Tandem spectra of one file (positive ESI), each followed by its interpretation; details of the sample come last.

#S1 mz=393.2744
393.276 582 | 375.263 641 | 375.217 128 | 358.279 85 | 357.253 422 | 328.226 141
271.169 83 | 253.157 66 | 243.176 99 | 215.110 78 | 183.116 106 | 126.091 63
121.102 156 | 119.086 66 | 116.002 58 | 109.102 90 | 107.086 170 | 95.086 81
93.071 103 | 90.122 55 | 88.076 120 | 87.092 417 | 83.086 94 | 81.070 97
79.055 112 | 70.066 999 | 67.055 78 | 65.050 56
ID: Ion C22H37N2O4+, likely [M+H]+ of C22H36N2O4; structure open. (p = 0.83). Retention time: 220 s.
Assigned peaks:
- 67.055 C5H7+
- 70.066 C4H8N+
- 79.055 C6H7+
- 81.070 C6H9+
- 83.086 C6H11+
- 87.092 C4H11N2+
- 88.076 C4H10NO+
- 93.071 C7H9+
- 95.086 C7H11+
- 107.086 C8H11+
- 109.102 C8H13+
- 119.086 C9H11+
- 121.102 C9H13+
- 126.091 C7H12NO+
- 183.116 C14H15+
- 243.176 C17H23O+
- 328.226 C21H30NO2+
- 357.253 C22H33N2O2+
- 393.276 precursor

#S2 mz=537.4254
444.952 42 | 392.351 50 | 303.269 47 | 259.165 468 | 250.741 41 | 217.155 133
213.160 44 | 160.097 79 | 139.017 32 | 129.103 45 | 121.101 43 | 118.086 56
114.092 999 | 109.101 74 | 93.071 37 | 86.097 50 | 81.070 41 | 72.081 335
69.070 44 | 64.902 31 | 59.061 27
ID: Ranked ion formulas (unconfirmed): C31H57N2O5+ (score 0.73, explains 87%). Under C31H57N2O5+: main product ions: 392.351 C25H46NO2+, 303.269 C21H35O+, 259.165 C12H23N2O4+, 217.155 C10H21N2O3+, 213.160 C11H21N2O2+, 160.097 C7H14NO3+, 129.103 C6H13N2O+, 121.101 C9H13+, 118.086 C5H12NO2+, 114.092 C6H12NO+, 109.101 C8H13+, 86.097 C5H12N+, 81.070 C6H9+, 72.081 C4H10N+, 69.070 C5H9+. Retention time: 332 s.

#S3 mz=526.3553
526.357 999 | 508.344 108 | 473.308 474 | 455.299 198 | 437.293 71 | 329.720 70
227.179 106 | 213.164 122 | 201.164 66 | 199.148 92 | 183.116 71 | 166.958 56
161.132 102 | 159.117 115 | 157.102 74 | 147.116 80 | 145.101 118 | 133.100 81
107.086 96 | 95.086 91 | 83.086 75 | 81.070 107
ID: Tentative composition C29H52NO5S+. Likely class: Steroids and steroid derivatives. (p = 0.74). Retention time: 237 s.
Assigned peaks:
- 81.070 C6H9+
- 83.086 C6H11+
- 95.086 C7H11+
- 107.086 C8H11+
- 133.100 C10H13+
- 145.101 C11H13+
- 147.116 C11H15+
- 157.102 C12H13+
- 159.117 C12H15+
- 161.132 C12H17+
- 183.116 C14H15+
- 199.148 C15H19+
- 201.164 C15H21+
- 213.164 C16H21+
- 227.179 C17H23+
- 455.299 C29H43O2S+
- 473.308 C29H45O3S+
- 526.357 precursor

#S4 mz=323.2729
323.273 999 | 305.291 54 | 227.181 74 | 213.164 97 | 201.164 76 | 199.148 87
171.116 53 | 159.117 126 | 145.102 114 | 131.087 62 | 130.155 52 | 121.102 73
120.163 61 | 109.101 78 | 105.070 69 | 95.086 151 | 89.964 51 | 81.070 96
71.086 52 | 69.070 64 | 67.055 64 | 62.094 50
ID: Tentative composition C24H35+. (p = 0.65). Retention time: 309 s.
Assigned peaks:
- 67.055 C5H7+
- 69.070 C5H9+
- 71.086 C5H11+
- 81.070 C6H9+
- 95.086 C7H11+
- 105.070 C8H9+
- 109.101 C8H13+
- 121.102 C9H13+
- 145.102 C11H13+
- 159.117 C12H15+
- 199.148 C15H19+
- 201.164 C15H21+
- 213.164 C16H21+
- 323.273 precursor

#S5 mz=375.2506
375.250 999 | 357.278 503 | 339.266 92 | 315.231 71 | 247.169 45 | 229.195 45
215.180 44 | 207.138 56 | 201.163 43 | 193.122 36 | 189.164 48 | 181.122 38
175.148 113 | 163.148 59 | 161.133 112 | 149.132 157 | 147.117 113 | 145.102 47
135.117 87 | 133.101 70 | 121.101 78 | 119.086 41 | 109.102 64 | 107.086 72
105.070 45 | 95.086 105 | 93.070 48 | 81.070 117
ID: Tentative composition C21H36NaO4+. (p = 0.54). Retention time: 288 s.
Assigned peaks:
- 81.070 C6H9+
- 93.070 C7H9+
- 95.086 C7H11+
- 105.070 C8H9+
- 107.086 C8H11+
- 109.102 C8H13+
- 119.086 C9H11+
- 121.101 C9H13+
- 133.101 C10H13+
- 135.117 C10H15+
- 145.102 C11H13+
- 147.117 C11H15+
- 149.132 C11H17+
- 161.133 C12H17+
- 163.148 C12H19+
- 175.148 C13H19+
- 181.122 C11H17O2+
- 189.164 C14H21+
- 193.122 C12H17O2+
- 201.163 C15H21+
- 207.138 C13H19O2+
- 215.180 C16H23+
- 229.195 C17H25+
- 247.169 C16H23O2+
- 315.231 C19H32NaO2+
- 375.250 precursor

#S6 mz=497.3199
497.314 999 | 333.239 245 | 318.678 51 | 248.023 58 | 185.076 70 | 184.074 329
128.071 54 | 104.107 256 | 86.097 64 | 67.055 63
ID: Fragments with one fitting formula: 104.107 C5H14NO+, 86.097 C5H12N+. Possible markers: 104.107 (choline). Retention time: 316 s.

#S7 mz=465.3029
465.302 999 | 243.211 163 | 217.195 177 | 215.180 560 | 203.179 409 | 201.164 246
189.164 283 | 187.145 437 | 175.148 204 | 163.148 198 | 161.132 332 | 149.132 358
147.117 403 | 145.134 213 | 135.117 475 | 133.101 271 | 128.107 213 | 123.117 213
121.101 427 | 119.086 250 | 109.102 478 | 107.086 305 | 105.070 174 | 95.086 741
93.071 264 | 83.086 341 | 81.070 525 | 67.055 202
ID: Fragments with one fitting formula: 163.148 C12H19+, 161.132 C12H17+, 149.132 C11H17+, 147.117 C11H15+, 145.134 C7H17N2O+, 135.117 C10H15+, 133.101 C10H13+, 128.107 C7H14NO+, 123.117 C9H15+, 121.101 C9H13+, 119.086 C9H11+, 109.102 C8H13+, 107.086 C8H11+, 105.070 C8H9+, 95.086 C7H11+, 93.071 C7H9+, 83.086 C6H11+, 81.070 C6H9+, 67.055 C5H7+. Ranked ion formulas (unconfirmed): C19H41N6O7+ (score 0.17, explains 100%). Retention time: 297 s.

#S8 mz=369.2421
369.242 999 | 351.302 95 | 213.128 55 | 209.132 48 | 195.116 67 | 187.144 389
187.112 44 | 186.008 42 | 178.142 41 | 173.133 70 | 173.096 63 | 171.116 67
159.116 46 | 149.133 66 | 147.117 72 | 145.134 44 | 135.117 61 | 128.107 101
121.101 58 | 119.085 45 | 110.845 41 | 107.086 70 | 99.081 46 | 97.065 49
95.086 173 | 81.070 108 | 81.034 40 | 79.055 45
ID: Tentative composition C24H33O3+. (p = 0.71). Retention time: 308 s.
Assigned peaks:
- 79.055 C6H7+
- 81.034 C5H5O+
- 81.070 C6H9+
- 95.086 C7H11+
- 97.065 C6H9O+
- 99.081 C6H11O+
- 107.086 C8H11+
- 119.085 C9H11+
- 121.101 C9H13+
- 135.117 C10H15+
- 147.117 C11H15+
- 149.133 C11H17+
- 159.116 C12H15+
- 171.116 C13H15+
- 173.096 C12H13O+
- 173.133 C13H17+
- 187.112 C13H15O+
- 195.116 C15H15+
- 213.128 C15H17O+
- 369.242 precursor

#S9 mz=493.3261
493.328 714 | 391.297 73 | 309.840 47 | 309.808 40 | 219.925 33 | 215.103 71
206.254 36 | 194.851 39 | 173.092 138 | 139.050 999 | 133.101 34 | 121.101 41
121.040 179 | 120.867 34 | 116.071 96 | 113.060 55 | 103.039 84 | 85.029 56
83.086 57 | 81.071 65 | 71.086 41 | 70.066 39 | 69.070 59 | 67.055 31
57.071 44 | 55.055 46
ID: Tentative composition C27H45N2O6+. (p = 0.59). Retention time: 311 s.
Assigned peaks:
- 55.055 C4H7+
- 57.071 C4H9+
- 69.070 C5H9+
- 71.086 C5H11+
- 81.071 C6H9+
- 83.086 C6H11+
- 85.029 C4H5O2+
- 103.039 C4H7O3+
- 113.060 C6H9O2+
- 116.071 C5H10NO2+
- 121.040 C6H5N2O+
- 121.101 C9H13+
- 139.050 C6H7N2O2+
- 173.092 C7H13N2O3+
- 215.103 C9H15N2O4+
- 391.297 C23H39N2O3+
- 493.328 precursor

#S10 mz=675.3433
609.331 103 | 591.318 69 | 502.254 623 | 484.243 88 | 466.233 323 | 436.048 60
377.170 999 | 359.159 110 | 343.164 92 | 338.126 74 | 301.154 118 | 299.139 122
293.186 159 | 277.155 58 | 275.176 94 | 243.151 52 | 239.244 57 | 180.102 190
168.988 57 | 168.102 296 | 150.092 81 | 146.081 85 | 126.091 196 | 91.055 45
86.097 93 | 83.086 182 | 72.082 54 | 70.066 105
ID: Fragments with one fitting formula: 150.092 C9H12NO+, 146.081 C6H12NO3+, 126.091 C7H12NO+, 86.097 C5H12N+, 83.086 C6H11+, 72.082 C4H10N+, 70.066 C4H8N+. Retention time: 229 s.

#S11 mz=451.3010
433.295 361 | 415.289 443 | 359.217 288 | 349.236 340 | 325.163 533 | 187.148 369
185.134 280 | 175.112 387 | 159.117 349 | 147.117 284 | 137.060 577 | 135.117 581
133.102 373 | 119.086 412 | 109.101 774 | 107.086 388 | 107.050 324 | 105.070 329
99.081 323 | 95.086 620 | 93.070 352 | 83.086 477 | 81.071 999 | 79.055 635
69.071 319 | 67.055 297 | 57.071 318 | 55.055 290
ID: Fragments with one fitting formula: 159.117 C12H15+, 147.117 C11H15+, 135.117 C10H15+, 133.102 C10H13+, 119.086 C9H11+, 109.101 C8H13+, 107.086 C8H11+, 107.050 C7H7O+, 105.070 C8H9+, 99.081 C6H11O+, 95.086 C7H11+, 93.070 C7H9+, 83.086 C6H11+, 81.071 C6H9+, 79.055 C6H7+, 69.071 C5H9+, 67.055 C5H7+, 57.071 C4H9+. Retention time: 255 s.

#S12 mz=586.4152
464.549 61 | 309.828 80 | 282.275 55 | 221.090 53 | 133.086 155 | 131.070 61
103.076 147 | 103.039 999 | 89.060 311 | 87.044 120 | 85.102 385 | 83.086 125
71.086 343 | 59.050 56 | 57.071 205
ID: [M+NH4]+ of C28H56O11; a weak lead is CCCCCCCCCCOCCOCCOCCOCCOCCOCCOCCOCCOCC(=O)O or something close to it. Likely class: Carboxylic acids and derivatives. (p = 0.68). Retention time: 310 s.
Assigned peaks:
- 57.071 C4H9+
- 59.050 C3H7O+
- 71.086 C5H11+
- 83.086 C6H11+
- 85.102 C6H13+
- 87.044 C4H7O2+
- 89.060 C4H9O2+
- 103.039 C4H7O3+
- 103.076 C5H11O2+
- 131.070 C6H11O3+
- 133.086 C6H13O3+
Candidates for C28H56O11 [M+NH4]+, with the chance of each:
- CCCCCCCCCCOCCOCCOCCOCCOCCOCCOCCOCCOCC(=O)O (68%)
- none of these (32%)

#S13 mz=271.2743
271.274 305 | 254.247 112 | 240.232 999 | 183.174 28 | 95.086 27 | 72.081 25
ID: Ion C16H35N2O+, likely [M+H]+ of C16H34N2O; structure open. (p = 0.98). Retention time: 254 s.
Assigned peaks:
- 240.232 C15H30NO+
- 254.247 C16H32NO+
- 271.274 precursor
Candidates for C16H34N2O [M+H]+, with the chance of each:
- N-[3-(methylamino)propyl]dodecanamide, CCCCCCCCCCCC(=O)NCCCNC (30%)
- N-(3-aminopropyl)-N-methyldodecanamide, CCCCCCCCCCCC(=O)N(C)CCCN (7%)
- none of these (63%)

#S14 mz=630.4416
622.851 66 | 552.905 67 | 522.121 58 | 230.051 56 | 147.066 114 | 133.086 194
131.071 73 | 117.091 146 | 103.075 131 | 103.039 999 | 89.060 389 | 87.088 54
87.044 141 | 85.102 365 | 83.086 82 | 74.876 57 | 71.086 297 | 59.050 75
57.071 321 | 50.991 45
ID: [M+NH4]+ of C30H60O12; a weak lead is CCCCCCCCCCOCCOCCOCCOCCOCCOCCOCCOCCOCCOCC(=O)O or something close to it. Likely class: Carboxylic acids and derivatives. (p = 0.68). Retention time: 310 s.
Assigned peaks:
- 57.071 C4H9+
- 59.050 C3H7O+
- 71.086 C5H11+
- 83.086 C6H11+
- 85.102 C6H13+
- 87.044 C4H7O2+
- 89.060 C4H9O2+
- 103.039 C4H7O3+
- 103.075 C5H11O2+
- 117.091 C6H13O2+
- 133.086 C6H13O3+
- 147.066 C6H11O4+
- 230.051 C5H12NO9+
Candidates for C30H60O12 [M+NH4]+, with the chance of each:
- CCCCCCCCCCOCCOCCOCCOCCOCCOCCOCCOCCOCCOCC(=O)O (68%)
- none of these (32%)

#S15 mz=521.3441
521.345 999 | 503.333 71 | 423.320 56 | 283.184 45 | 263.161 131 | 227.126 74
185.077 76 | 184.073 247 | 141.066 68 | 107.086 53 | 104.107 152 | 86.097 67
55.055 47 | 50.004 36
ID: Precursor loses H2O to 503.333. Fragments with one fitting formula: 141.066 C6H9N2O2+, 107.086 C8H11+, 104.107 C5H14NO+, 86.097 C5H12N+, 55.055 C4H7+. Possible markers: 104.107 (choline). Retention time: 301 s.

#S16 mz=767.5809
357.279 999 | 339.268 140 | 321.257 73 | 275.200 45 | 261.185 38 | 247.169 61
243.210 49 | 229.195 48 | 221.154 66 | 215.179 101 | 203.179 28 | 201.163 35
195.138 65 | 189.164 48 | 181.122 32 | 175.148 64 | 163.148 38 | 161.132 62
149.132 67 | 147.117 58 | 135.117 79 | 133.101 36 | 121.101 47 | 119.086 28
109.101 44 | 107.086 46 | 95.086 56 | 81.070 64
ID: [M+H]+ of C48H78O7; a weak lead is CC(CCC(=O)OC1CCC2(C)C(CCC3C2CC(O)C2(C)C(C(C)CCC(=O)O)CCC32)C1)C1CCC2C3CCC4CC(O)CCC4(C)C3CC(O)C12C or something close to it. Likely class: Steroids and steroid derivatives. (p = 0.51). Retention time: 292 s.
Assigned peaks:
- 81.070 C6H9+
- 95.086 C7H11+
- 107.086 C8H11+
- 109.101 C8H13+
- 121.101 C9H13+
- 135.117 C10H15+
- 147.117 C11H15+
- 149.132 C11H17+
- 161.132 C12H17+
- 175.148 C13H19+
- 189.164 C14H21+
- 195.138 C12H19O2+
- 215.179 C16H23+
- 221.154 C14H21O2+
- 229.195 C17H25+
- 243.210 C18H27+
- 247.169 C16H23O2+
- 275.200 C18H27O2+
- 321.257 C24H33+
- 339.268 C24H35O+
- 357.279 C24H37O2+

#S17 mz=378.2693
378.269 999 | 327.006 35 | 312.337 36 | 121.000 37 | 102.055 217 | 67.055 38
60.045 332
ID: Fragments with one fitting formula: 102.055 C4H8NO2+, 60.045 C2H6NO+. Retention time: 303 s.

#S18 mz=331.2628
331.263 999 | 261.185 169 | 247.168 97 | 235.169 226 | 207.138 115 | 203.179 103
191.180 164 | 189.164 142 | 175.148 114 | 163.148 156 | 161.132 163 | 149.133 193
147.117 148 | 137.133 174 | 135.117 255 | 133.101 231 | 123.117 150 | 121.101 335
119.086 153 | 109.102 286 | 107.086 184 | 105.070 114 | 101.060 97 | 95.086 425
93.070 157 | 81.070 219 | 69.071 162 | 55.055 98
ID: Tentatively the lipid FA 22:4;O (C22H36O3, [M+H-H2O]+). (p = 0.80). Retention time: 247 s.
Assigned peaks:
- 55.055 C4H7+
- 69.071 C5H9+
- 81.070 C6H9+
- 93.070 C7H9+
- 95.086 C7H11+
- 101.060 C5H9O2+
- 105.070 C8H9+
- 107.086 C8H11+
- 109.102 C8H13+
- 119.086 C9H11+
- 121.101 C9H13+
- 123.117 C9H15+
- 133.101 C10H13+
- 135.117 C10H15+
- 137.133 C10H17+
- 147.117 C11H15+
- 149.133 C11H17+
- 161.132 C12H17+
- 163.148 C12H19+
- 175.148 C13H19+
- 189.164 C14H21+
- 191.180 C14H23+
- 203.179 C15H23+
- 207.138 C13H19O2+
- 235.169 C15H23O2+
- 261.185 C17H25O2+
- 331.263 precursor

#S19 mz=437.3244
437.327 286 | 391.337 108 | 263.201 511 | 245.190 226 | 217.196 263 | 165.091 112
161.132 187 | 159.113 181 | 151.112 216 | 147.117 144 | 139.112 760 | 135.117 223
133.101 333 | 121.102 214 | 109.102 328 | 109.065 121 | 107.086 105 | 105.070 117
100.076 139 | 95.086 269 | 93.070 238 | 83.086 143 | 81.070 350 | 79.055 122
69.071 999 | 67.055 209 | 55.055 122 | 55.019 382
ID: Tentative composition C26H45O5+. (p = 0.81). Retention time: 307 s.
Assigned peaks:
- 55.019 C3H3O+
- 55.055 C4H7+
- 67.055 C5H7+
- 69.071 C5H9+
- 79.055 C6H7+
- 81.070 C6H9+
- 83.086 C6H11+
- 93.070 C7H9+
- 95.086 C7H11+
- 105.070 C8H9+
- 107.086 C8H11+
- 109.065 C7H9O+
- 109.102 C8H13+
- 121.102 C9H13+
- 133.101 C10H13+
- 135.117 C10H15+
- 139.112 C9H15O+
- 147.117 C11H15+
- 151.112 C10H15O+
- 161.132 C12H17+
- 165.091 C10H13O2+
- 217.196 C16H25+
- 245.190 C17H25O+
- 263.201 C17H27O2+
- 437.327 precursor

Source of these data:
Organism: Homo sapiens
Instrument: Q Exactive
Sample: material: feces; extract: methanol-water (1:1); time: visit T1; treatment: anti-inflammatory diet; clinical group: rheumatoid arthritis; method: C18 reverse phase, ESI positive, Q Exactive
Study: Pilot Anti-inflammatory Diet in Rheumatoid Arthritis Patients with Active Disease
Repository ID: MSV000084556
